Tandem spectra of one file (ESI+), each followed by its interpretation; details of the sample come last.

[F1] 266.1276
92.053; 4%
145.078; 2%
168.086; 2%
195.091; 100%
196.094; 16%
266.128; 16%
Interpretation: Ion C16H16N3O+, likely [M+H]+ of C16H15N3O; structure open. (p = 0.86). Retention 218 s.
Peak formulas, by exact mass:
  266.128 = C16H16N3O+ (precursor)
  195.091 = C13H11N2+ loss of C3H5NO

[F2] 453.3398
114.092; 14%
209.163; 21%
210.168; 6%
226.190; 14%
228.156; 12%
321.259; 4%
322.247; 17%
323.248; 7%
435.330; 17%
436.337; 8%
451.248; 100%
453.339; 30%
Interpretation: Tentative composition C24H45N4O4+. Retention 240 s.

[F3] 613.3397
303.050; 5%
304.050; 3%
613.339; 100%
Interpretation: The ion is C26H54NaO14+. Another ion of the same compound would help confirm this. Retention 248 s.

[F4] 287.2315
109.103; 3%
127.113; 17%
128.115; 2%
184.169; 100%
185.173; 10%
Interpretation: [M+H]+ of C15H30N2O3, probably carboxymethyl-dimethyl-[3-(octanoylamino)propyl]azanium, CCCCCCCC(=O)NCCC[N+](C)(C)CC(=O)[O-]. (p = 0.82). Retention 273 s.
Peak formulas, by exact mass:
  184.169 = C11H22NO+
  127.113 = C8H15O+
Candidates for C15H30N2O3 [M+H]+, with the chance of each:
  carboxymethyl-dimethyl-[3-(octanoylamino)propyl]azanium, CCCCCCCC(=O)NCCC[N+](C)(C)CC(=O)[O-] 0.82
  something else 0.18

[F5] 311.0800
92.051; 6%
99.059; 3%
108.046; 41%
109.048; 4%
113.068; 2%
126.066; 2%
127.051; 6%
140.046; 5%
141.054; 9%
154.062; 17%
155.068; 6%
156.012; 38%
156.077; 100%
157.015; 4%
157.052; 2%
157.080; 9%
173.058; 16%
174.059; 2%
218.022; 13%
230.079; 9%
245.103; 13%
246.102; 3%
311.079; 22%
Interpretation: [M+H]+ of C12H14N4O4S, probably Sulfadimethoxine, COc1cc(NS(=O)(=O)c2ccc(N)cc2)nc(OC)n1. Likely class: Benzene and substituted derivatives. (p = 0.78). Retention 290 s.
Peak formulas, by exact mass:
  311.079 = C12H15N4O4S+ (precursor)
  245.103 = C12H13N4O2+ loss of H2O2S
  156.077 = C6H10N3O2+
  156.012 = C6H6NO2S+
  154.062 = C6H8N3O2+
  141.054 = C7H9O3+
  140.046 = C5H6N3O2+
  127.051 = C5H7N2O2+
  92.051 = C6H6N+
Candidates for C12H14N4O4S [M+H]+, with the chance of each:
  Sulfadimethoxine, COc1cc(NS(=O)(=O)c2ccc(N)cc2)nc(OC)n1 0.78
  sulphamoprine, COc1cc(OC)nc(NS(=O)(=O)c2ccc(N)cc2)n1 0.09
  Sulfadoxine, COc1ncnc(NS(=O)(=O)c2ccc(N)cc2)c1OC 0.05
  something else 0.08

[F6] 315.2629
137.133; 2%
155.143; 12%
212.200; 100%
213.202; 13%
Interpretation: Tentatively 2-[3-(decanoylamino)propyl-dimethylazaniumyl]acetate, CCCCCCCCCC(=O)NCCC[N+](C)(C)CC(=O)[O-] (C17H34N2O3, [M+H]+). (p = 0.54). Retention 331 s.
Peak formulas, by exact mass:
  212.200 = C13H26NO+
  155.143 = C10H19O+
Candidates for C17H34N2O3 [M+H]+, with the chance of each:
  2-[3-(decanoylamino)propyl-dimethylazaniumyl]acetate, CCCCCCCCCC(=O)NCCC[N+](C)(C)CC(=O)[O-] 0.54
  something else 0.46

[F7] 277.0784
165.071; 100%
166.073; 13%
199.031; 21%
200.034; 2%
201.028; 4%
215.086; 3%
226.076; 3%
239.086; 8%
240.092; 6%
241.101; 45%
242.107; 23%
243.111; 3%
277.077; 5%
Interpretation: [M+H-H2O]+ of C19H15ClO, probably (2-Chlorophenyl)diphenylmethanol, OC(c1ccccc1)(c1ccccc1)c1ccccc1Cl. Likely class: Triphenyl compounds. (p = 0.76). Retention 354 s.
Peak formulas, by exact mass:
  277.077 = C19H14Cl+ (precursor)
  241.101 = C19H13+ loss of HCl
  199.031 = C13H8Cl+ loss of C6H6
  165.071 = C13H9+
Candidates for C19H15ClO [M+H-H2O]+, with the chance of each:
  (2-Chlorophenyl)diphenylmethanol, OC(c1ccccc1)(c1ccccc1)c1ccccc1Cl 0.76
  something else 0.24

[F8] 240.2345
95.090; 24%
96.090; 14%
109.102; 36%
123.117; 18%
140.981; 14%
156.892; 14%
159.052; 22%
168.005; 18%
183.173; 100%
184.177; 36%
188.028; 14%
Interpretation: Tentative composition C15H30NO+. This scan alone may not settle the call. Retention 377 s.

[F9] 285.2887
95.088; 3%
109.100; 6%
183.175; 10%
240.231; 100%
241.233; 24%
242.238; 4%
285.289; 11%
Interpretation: Likely N-[3-(Dimethylamino)propyl]dodecanamide, CCCCCCCCCCCC(=O)NCCCN(C)C or a close isomer (C17H36N2O, [M+H]+). Likely class: Fatty Acyls. (p = 0.90). Retention 380 s.
Peak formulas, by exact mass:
  285.289 = C17H37N2O+ (precursor)
  240.231 = C15H30NO+ loss of C2H7N
  183.175 = C12H23O+
  109.100 = C8H13+
Candidates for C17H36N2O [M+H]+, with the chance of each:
  N-[3-(Dimethylamino)propyl]dodecanamide, CCCCCCCCCCCC(=O)NCCCN(C)C 0.90
  something else 0.10

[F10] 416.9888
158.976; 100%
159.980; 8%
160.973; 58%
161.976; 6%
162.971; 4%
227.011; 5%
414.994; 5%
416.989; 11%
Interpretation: Reads as inorganic or metal-containing ion. (p = 0.80). Retention 411 s.

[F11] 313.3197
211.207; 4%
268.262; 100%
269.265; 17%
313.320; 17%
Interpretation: Likely N-[3-(dimethylamino)propyl]tetradecanamide, CCCCCCCCCCCCCC(=O)NCCCN(C)C or a close isomer (C19H40N2O, [M+H]+). Likely class: Fatty Acyls. (p = 0.81). Retention 431 s.
Peak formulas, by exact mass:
  313.320 = C19H41N2O+ (precursor)
  268.262 = C17H34NO+ loss of C2H7N
Candidates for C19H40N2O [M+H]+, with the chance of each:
  N-[3-(dimethylamino)propyl]tetradecanamide, CCCCCCCCCCCCCC(=O)NCCCN(C)C 0.81
  something else 0.19

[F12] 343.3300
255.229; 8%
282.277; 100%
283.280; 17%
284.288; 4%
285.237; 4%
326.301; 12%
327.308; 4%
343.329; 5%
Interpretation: Tentative formulas, best first: C20H43N2O2+, score 0.79. The first would be C20H42N2O2 as [M+H]+. Assuming C20H43N2O2+: assigned ions: 326.301 C20H40NO2+, 282.277 C18H36NO+, 255.229 C16H31O2+. Losses from the precursor: NH3 to 326.301. Retention 459 s.

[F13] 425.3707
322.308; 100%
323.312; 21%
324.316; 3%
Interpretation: Tentatively CCCCCCCCC=CCCCCCCCC(=O)NCCC[N+](C)(C)CC(=O)[O-] or a related isomer (C25H48N2O3, [M+H]+). (p = 0.69). Retention 484 s.
Peak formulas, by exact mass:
  322.308 = C21H40NO+
Candidates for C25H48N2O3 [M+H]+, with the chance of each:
  CCCCCCCCC=CCCCCCCCC(=O)NCCC[N+](C)(C)CC(=O)[O-] 0.69
  something else 0.31

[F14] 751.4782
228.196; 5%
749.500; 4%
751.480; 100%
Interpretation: The ion is C36H72NaO14+. Another ion of the same compound would help confirm this. Retention 496 s.

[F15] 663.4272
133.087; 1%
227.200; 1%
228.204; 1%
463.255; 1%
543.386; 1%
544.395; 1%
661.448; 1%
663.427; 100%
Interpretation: Tentatively CCCCCCCCCCCC(=O)OCCOCCOCCOCCOCCOCCOCCOCCOCCOCCO or a related isomer (C32H64O12, [M+Na]+). (p = 0.56). Retention 497 s.
Peak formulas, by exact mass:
  663.427 = C32H64NaO12+ (precursor)
  463.255 = C20H40NaO10+
  227.200 = C14H27O2+
Candidates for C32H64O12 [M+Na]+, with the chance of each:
  CCCCCCCCCCCC(=O)OCCOCCOCCOCCOCCOCCOCCOCCOCCOCCO 0.56
  something else 0.44

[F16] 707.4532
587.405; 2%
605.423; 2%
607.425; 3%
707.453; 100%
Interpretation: Tentatively CCCCCCCCCCCC(=O)OCCOCCOCCOCCOCCOCCOCCOCCOCCOCCOCCO or a related isomer (C34H68O13, [M+Na]+). This scan alone may not settle the call. (p = 0.65). Retention 497 s.
Peak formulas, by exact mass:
  707.453 = C34H68NaO13+ (precursor)
  587.405 = C28H59O12+
Candidates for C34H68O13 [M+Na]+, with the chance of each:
  CCCCCCCCCCCC(=O)OCCOCCOCCOCCOCCOCCOCCOCCOCCOCCOCCO 0.65
  something else 0.35

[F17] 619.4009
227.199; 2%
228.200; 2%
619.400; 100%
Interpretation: Tentatively CCCCCCCCCCCC(=O)OCCOCCOCCOCCOCCOCCOCCOCCOCCO or a related isomer (C30H60O11, [M+Na]+). This scan alone may not settle the call. (p = 0.60). Retention 500 s.
Peak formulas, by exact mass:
  619.400 = C30H60NaO11+ (precursor)
  227.199 = C14H27O2+
Candidates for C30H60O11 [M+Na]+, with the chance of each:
  CCCCCCCCCCCC(=O)OCCOCCOCCOCCOCCOCCOCCOCCOCCO 0.60
  something else 0.40

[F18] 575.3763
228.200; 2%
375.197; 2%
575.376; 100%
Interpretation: Tentative composition C28H56NaO10+. This scan alone may not settle the call. (p = 0.70). Retention 502 s.
Peak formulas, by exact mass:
  575.376 = C28H56NaO10+ (precursor)
  375.197 = C16H32NaO8+
Candidates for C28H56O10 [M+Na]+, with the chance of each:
  CCCCCCCCCCCC(=O)OCCOCCOCCOCCOCCOCCOCCOCCO 0.24
  something else 0.76

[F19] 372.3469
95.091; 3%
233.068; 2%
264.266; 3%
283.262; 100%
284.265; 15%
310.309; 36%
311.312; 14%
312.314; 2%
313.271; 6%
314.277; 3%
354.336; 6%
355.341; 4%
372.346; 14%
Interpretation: Ion C22H46NO3+, likely [M+H]+ of C22H45NO3; structure open. (p = 0.82). Retention 504 s.
Peak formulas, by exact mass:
  372.346 = C22H46NO3+ (precursor)
  354.336 = C22H44NO2+ loss of H2O
  313.271 = C19H37O3+ loss of C3H9N
  310.309 = C20H40NO+ loss of C2H6O2
  283.262 = C18H35O2+ loss of C4H11NO
Candidates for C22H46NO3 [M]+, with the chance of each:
  2-hexadecanoyloxyethyl-(2-hydroxyethyl)-dimethylazanium, CCCCCCCCCCCCCCCC(=O)OCC[N+](C)(C)CCO 0.11
  something else 0.89

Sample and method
Species named by the depositors: Homo sapiens
Acquired on: maXis
Health: asthma
Material: child mattress dust
Dataset: Mattress Dust
